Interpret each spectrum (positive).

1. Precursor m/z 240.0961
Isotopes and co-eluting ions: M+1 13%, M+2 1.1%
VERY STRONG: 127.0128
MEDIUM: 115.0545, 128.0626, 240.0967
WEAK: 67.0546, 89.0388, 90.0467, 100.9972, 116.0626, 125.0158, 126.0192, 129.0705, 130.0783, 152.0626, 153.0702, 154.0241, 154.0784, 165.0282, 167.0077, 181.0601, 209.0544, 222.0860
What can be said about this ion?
Ion formula C13H17ClNO+; adduct and structure open. The selected precursor is its M+2 isotope peak. Elutes at 19.0 min. Collision energy 53.

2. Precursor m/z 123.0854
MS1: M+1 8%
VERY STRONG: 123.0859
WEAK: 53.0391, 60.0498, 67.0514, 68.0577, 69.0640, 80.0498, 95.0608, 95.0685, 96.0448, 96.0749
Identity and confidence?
Losses from the precursor: HCN to 96.0749. Elutes at 19.0 min. Collision energy 53.

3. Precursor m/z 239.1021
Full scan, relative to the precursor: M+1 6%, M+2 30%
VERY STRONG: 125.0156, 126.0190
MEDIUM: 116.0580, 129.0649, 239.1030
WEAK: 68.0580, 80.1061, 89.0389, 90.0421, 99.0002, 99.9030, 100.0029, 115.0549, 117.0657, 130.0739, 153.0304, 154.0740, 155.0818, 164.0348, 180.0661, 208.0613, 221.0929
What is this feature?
Ion formula C13H17ClNO+; adduct and structure open. The selected precursor is its M+1 isotope peak. Elutes at 19.0 min. Collision energy 53.

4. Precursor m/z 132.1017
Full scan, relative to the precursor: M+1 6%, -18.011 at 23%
VERY STRONG: 86.0967 [C5H12N+ (loss of CH2O2)]
MEDIUM: 69.0703 [C5H9+ (loss of CH5NO2)]
WEAK: 58.0655 [C3H8N+ (loss of C3H6O2)], 67.9975, 114.1182
Annotation?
C6H14NO2+; most likely C6H13NO2 as [M+H]+. No structure assigned. Elutes at 19.0 min. Collision energy 53.
Chance of each structure for C6H13NO2 [M+H]+: Isoleucine, CCC(C)C(N)C(=O)O: 0.30 | Leucine, CC(C)CC(N)C(=O)O: 0.07 | Norleucine, CCCCC(N)C(=O)O: 0.04 | not listed: 0.59

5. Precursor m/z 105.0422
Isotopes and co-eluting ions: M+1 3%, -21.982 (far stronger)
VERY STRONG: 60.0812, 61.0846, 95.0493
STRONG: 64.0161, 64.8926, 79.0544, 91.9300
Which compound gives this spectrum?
Ion formula probably C4H6N2Na+. This ion alone may not settle the call. Much of the strong signal is not assigned to this ion. Elutes at 19.0 min. Collision energy 53.

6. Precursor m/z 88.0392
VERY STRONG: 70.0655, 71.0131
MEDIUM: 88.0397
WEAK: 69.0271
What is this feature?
Ion formula C3H6NO2+; adduct and structure open. The spectrum may be mixed. Elutes at 19.0 min. Collision energy 53.

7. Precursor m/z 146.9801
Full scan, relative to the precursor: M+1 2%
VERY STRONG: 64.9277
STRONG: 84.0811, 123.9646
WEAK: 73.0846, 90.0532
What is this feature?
Likely inorganic or metal-containing ion. This scan alone may not settle the call. Elutes at 19.0 min. Collision energy 53.

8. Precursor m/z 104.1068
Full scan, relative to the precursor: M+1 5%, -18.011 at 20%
VERY STRONG: 104.1073 [precursor]
STRONG: 60.0813 [C3H10N+ (loss of C2H4O)]
MEDIUM: 58.0656 [C3H8N+ (loss of C2H6O)]
WEAK: 59.0734
Which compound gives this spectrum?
[M]+ of C5H14NO; best candidate, uncertain: Choline, C[N+](C)(C)CCO. Elutes at 19.1 min. Collision energy 53.
Chance of each structure for C5H14NO [M]+: Choline, C[N+](C)(C)CCO: 0.67 | not listed: 0.33

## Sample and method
Organism or sample type: Rattus norvegicus
Acquired on: Thermo Q Exactive Orbitrap
Study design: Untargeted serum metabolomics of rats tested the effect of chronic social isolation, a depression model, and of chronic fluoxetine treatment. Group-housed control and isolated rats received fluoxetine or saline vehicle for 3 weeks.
Run details: health: chronic social isolation (depression model); treatment: vehicle (saline); time: 3 weeks treatment; material: serum; group: Chronic social isolation
Title: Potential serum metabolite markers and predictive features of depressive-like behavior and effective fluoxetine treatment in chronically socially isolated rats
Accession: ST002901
